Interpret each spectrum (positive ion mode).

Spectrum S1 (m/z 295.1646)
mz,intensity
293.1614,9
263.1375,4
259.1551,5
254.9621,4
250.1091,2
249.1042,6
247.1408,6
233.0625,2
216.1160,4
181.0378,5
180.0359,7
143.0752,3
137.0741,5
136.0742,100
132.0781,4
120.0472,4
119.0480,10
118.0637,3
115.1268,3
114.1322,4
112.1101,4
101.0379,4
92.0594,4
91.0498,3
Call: Ion formula C15H23N2O4+; adduct and structure open. This scan alone may not settle the call. RT = 107 s

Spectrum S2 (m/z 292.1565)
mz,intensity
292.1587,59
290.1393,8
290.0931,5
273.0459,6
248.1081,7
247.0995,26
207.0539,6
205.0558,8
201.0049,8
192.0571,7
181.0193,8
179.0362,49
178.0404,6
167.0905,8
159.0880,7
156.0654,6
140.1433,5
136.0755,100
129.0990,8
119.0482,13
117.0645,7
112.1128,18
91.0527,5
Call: Fragments with one fitting formula: 140.1433 C9H18N+. RT = 109 s

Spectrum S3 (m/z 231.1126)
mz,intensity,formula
231.1160,17,
214.0868,32,
188.0701,8,C11H10NO2+ loss of C2H5N
175.1221,4,
170.0788,3,
169.0837,3,
168.0810,21,C12H10N+ loss of CH5NO2
167.0700,9,
159.0963,26,
158.0965,100,C11H12N+ loss of C2H3NO2
157.0885,8,
156.0830,16,
155.0706,11,
154.0666,10,
153.0997,4,
147.0624,4,
146.0630,11,
145.0837,6,
144.0746,3,
143.0740,40,
142.0755,6,
132.0812,12,C9H10N+ loss of C4H5NO2
130.0649,18,C9H8N+
129.0700,7,C10H9+
118.0678,4,
117.0464,4,
115.0567,4,
103.0564,4,
Call: [M+H]+ of C13H14N2O2; best candidate, uncertain: Tetrahydroharman-3-carboxylic acid, CC1NC(C(=O)O)Cc2c1[nH]c1ccccc21. Class: Harmala alkaloids. This scan alone may not settle the call. (p = 0.68). RT = 102 s.
Chance of each structure for C13H14N2O2 [M+H]+: Tetrahydroharman-3-carboxylic acid, CC1NC(C(=O)O)Cc2c1[nH]c1ccccc21, p=68%; CC1c2c([nH]c3ccccc23)CNC1C(=O)O, p=3%; something else, p=29%

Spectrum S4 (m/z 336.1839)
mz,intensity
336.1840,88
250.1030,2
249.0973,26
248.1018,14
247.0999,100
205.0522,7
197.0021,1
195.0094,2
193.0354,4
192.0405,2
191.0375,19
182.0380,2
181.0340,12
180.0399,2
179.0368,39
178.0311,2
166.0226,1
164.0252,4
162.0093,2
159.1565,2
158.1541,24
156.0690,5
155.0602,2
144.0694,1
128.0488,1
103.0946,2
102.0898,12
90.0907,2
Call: Hydroxychloroquine, CCN(CCO)CCCC(C)Nc1ccnc2cc(Cl)ccc12; C18H26ClN3O, [M+H]+. No standard was run. RT = 104 s

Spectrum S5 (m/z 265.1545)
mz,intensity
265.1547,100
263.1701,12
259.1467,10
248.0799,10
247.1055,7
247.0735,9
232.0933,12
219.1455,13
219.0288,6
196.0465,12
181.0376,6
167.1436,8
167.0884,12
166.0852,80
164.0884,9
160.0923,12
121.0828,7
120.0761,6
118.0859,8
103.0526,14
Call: C14H21N2O3+; most likely C14H20N2O3 as [M+H]+. No structure assigned. RT = 114 s

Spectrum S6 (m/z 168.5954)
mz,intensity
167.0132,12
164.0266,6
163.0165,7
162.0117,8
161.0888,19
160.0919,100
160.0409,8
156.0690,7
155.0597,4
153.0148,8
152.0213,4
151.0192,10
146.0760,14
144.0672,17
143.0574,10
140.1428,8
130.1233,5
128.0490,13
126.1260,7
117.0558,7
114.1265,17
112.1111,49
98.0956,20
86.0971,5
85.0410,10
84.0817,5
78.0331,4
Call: No confident match or formula. RT = 114 s

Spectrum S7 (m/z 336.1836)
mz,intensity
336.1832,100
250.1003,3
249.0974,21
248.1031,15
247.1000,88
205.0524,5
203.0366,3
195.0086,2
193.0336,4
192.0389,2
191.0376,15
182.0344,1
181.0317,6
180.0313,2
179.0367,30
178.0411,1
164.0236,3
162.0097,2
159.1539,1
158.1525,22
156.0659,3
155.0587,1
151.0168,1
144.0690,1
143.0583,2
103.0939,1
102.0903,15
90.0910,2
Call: Ion formula C18H27ClN3O+; adduct and structure open. This scan alone may not settle the call. RT = 103 s

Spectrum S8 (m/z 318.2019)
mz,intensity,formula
316.1677,7,
300.2033,6,
296.1712,6,
281.0431,7,
280.1441,7,
274.9624,7,
228.1372,8,
213.1614,11,
212.1488,8,
209.1334,6,
202.1206,14,
201.1177,35,
201.0885,7,
199.1798,13,C11H23N2O+
187.0859,7,C11H11N2O+
184.0329,10,
174.1265,19,C12H16N+
173.1271,100,C8H17N2O2+
173.0771,8,
171.1486,20,C9H19N2O+
163.1493,8,
157.1099,6,
150.0584,7,
139.0178,7,
136.9996,8,
118.0853,8,C5H12NO2+
99.0538,6,
86.0963,30,C5H12N+
Call: C14H28N3O5+; most likely C14H27N3O5 as [M+H]+. No structure assigned. This scan alone may not settle the call. (p = 0.73). RT = 111 s.
Chance of each structure for C14H27N3O5 [M+H]+: Ser-Ile-Val, CCC(C)C(NC(=O)C(N)CO)C(=O)NC(C(=O)O)C(C)C, p=16%; Ser-Leu-Val, CC(C)CC(NC(=O)C(N)CO)C(=O)NC(C(=O)O)C(C)C, p=7%; Leu-Ser-Val, CC(C)CC(N)C(=O)NC(CO)C(=O)NC(C(=O)O)C(C)C, p=5%; something else, p=72%

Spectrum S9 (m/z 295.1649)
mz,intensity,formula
293.1505,5,
288.0558,7,
278.1350,5,
272.1558,6,
252.1574,10,
249.0947,14,
240.1025,5,
237.0940,8,
233.1156,8,C14H17O3+ loss of CH6N2O
233.0292,6,
207.0646,6,C11H11O4+ loss of C4H12N2
203.0333,6,
200.0315,5,
182.0355,6,
181.0353,19,
137.0811,14,
136.0750,100,C8H10NO+
132.1048,7,
129.0556,8,
119.0436,5,
117.0550,8,C5H9O3+
91.0551,17,
84.0818,7,
Call: Likely H-Tyr-Leu-OH, CC(C)CC(NC(=O)C(N)Cc1ccc(O)cc1)C(=O)O or a close isomer (C15H22N2O4, [M+H]+). (p = 0.73). RT = 106 s.
Chance of each structure for C15H22N2O4 [M+H]+: H-Tyr-Leu-OH, CC(C)CC(NC(=O)C(N)Cc1ccc(O)cc1)C(=O)O, p=22%; H-Tyr-Ile-OH, CCC(C)C(NC(=O)C(N)Cc1ccc(O)cc1)C(=O)O, p=7%; CCCCC(NC(=O)C(N)Cc1ccc(O)cc1)C(=O)O, p=4%; something else, p=67%

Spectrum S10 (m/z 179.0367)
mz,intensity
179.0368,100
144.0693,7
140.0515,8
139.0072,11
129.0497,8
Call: Best ion formula, uncertain: C9H8ClN2+. Possibly formed in the source. RT = 103 s

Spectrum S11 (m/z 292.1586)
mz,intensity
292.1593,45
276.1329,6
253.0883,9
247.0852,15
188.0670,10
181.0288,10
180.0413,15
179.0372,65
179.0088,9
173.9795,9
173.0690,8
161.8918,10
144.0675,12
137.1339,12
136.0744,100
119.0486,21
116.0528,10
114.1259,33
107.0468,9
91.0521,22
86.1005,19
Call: Best ion formula, uncertain: C16H23ClN3+. This scan alone may not settle the call. Some main peaks are unassigned, so the spectrum may be mixed. RT = 108 s

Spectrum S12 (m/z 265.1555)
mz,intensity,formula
265.1540,81,C14H21N2O3+ (precursor)
248.1309,9,
239.1382,7,C12H19N2O3+ loss of C2H2
234.0503,6,
221.0813,9,
213.1671,11,
212.1421,10,
180.0322,8,
177.1600,11,
169.0526,8,
167.0919,17,
166.0863,100,C9H12NO2+ loss of C5H9NO
166.0635,9,
155.1155,9,
142.0300,14,
133.9068,10,
120.0816,34,
109.1010,7,C8H13+
96.0798,9,C6H10N+
Call: C14H21N2O3+; most likely C14H20N2O3 as [M+H]+. No structure assigned. This scan alone may not settle the call. (p = 0.89). RT = 112 s.
Chance of each structure for C14H20N2O3 [M+H]+: 2-(5-aminopentanoylamino)-3-phenylpropanoic acid, NCCCCC(=O)NC(Cc1ccccc1)C(=O)O, p=11%; something else, p=89%

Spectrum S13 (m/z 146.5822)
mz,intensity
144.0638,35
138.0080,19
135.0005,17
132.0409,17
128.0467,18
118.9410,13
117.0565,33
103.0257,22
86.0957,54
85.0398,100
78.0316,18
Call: No annotation. RT = 102 s

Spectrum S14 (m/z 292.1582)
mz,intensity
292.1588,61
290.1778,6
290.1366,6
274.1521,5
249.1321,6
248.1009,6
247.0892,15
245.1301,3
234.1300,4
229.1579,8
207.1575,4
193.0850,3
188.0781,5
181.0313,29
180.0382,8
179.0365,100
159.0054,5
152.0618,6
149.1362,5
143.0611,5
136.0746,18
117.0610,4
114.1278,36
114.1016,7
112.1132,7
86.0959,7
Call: Fragments with one fitting formula: 114.1278 C7H16N+, 114.1016 C5H12N3+, 86.0959 C5H12N+. RT = 103 s

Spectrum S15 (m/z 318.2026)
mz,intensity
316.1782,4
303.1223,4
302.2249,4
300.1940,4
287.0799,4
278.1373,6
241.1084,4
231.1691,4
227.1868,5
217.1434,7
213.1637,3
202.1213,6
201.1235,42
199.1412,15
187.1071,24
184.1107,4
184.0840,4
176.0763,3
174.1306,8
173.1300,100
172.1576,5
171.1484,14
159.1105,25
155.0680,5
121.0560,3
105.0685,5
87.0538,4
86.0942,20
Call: C14H28N3O5+; most likely C14H27N3O5 as [M+H]+. No structure assigned. RT = 115 s

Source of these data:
Species: Homo sapiens
MS platform: maXis
Material: feces
Extract: methanol-water (1:1)
Clinical group: healthy
Method: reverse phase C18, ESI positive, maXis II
Title: twin study
Tags: fecal, NAFLD, twins
